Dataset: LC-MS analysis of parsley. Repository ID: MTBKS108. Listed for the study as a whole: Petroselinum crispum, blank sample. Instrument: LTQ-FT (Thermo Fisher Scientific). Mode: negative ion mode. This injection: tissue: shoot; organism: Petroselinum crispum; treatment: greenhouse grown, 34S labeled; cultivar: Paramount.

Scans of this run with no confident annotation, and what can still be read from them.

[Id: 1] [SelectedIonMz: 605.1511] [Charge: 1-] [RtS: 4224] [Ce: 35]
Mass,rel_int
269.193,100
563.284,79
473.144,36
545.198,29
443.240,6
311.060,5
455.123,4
Ion formula probably C28H29O15-. A better scan would help confirm this.

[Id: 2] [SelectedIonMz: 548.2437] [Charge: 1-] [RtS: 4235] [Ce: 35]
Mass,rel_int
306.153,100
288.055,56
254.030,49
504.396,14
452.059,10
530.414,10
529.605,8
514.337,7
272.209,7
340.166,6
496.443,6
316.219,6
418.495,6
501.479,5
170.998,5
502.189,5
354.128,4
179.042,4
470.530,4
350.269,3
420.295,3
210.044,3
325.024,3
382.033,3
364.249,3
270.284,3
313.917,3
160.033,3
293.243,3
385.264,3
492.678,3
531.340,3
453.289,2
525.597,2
Ranked ion formulas (unconfirmed): C27H38N3O7S- (56% of fragment height).

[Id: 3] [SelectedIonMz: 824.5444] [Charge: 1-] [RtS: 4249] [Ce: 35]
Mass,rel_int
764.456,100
Ion formula probably C45H79NO10P-. A better scan would help confirm this.

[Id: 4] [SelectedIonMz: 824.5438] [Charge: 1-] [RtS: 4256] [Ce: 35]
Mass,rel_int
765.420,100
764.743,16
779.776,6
Ion formula probably C45H79NO10P-. Much of the strong signal is not assigned to this ion.

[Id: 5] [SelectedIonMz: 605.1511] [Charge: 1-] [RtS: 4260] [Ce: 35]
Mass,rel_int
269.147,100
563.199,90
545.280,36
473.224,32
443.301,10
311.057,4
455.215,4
Ion formula probably C28H29O15-. A better scan would help confirm this. Much of the strong signal is not assigned to this ion.

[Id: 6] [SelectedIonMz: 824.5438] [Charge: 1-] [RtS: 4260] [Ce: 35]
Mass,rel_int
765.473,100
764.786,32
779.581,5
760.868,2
Ion formula probably C45H79NO10P-. Estimated probability 0.54.
Annotated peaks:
- 765.473 C42H70O10P-

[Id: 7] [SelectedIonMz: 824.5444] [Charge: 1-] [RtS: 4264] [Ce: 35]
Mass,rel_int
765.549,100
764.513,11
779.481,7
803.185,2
Ion formula probably C45H79NO10P-. A better scan would help confirm this.

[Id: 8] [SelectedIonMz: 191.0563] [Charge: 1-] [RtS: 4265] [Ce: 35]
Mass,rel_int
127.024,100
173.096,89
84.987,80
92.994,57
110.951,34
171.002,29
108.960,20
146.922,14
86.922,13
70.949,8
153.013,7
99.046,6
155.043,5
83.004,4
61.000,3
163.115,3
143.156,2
Ion formula probably C7H11O6-. Much of the strong signal is not assigned to this ion.

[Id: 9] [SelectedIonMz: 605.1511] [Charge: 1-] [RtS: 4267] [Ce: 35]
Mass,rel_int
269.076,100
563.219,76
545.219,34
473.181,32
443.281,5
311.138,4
Ion formula probably C28H29O15-. A better scan would help confirm this. Much of the strong signal is not assigned to this ion.

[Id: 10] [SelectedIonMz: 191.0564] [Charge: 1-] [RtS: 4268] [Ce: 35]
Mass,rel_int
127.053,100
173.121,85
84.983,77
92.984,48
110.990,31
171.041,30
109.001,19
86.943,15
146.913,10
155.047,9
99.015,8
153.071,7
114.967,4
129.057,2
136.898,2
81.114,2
Ion formula probably C7H11O6-. A better scan would help confirm this. Much of the strong signal is not assigned to this ion.

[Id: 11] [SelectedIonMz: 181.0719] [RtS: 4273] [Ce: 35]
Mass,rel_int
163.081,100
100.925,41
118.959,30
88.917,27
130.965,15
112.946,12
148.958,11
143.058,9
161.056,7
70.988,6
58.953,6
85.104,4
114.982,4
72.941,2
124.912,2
Ion formula probably C6H13O6-. A better scan would help confirm this. Much of the strong signal is not assigned to this ion.

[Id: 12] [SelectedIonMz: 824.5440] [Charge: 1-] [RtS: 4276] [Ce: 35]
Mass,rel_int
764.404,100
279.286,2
Ion formula probably C45H79NO10P-. A better scan would help confirm this. Much of the strong signal is not assigned to this ion.

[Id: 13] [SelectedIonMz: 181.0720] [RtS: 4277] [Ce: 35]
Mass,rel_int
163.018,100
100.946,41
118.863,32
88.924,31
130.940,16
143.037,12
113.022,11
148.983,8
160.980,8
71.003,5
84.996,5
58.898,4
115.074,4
Ion formula probably C6H13O6-. Much of the strong signal is not assigned to this ion.

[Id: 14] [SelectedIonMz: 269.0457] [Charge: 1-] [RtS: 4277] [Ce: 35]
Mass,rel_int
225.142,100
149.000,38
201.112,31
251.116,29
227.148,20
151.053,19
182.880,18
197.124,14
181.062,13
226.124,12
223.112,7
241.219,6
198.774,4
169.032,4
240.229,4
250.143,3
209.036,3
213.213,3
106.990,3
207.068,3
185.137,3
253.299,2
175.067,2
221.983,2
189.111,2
Ion formula probably C15H9O5-. Much of the strong signal is not assigned to this ion.

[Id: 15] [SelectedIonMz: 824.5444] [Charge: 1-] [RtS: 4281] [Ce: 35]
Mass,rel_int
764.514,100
Ion formula probably C45H79NO10P-. A better scan would help confirm this. Much of the strong signal is not assigned to this ion.

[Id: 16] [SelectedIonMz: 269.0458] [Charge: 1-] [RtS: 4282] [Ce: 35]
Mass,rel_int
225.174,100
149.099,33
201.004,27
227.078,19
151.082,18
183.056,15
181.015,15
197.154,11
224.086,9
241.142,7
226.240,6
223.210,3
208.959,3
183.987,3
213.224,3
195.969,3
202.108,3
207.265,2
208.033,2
Ion formula probably C15H9O5-. May be an in-source fragment. Much of the strong signal is not assigned to this ion.
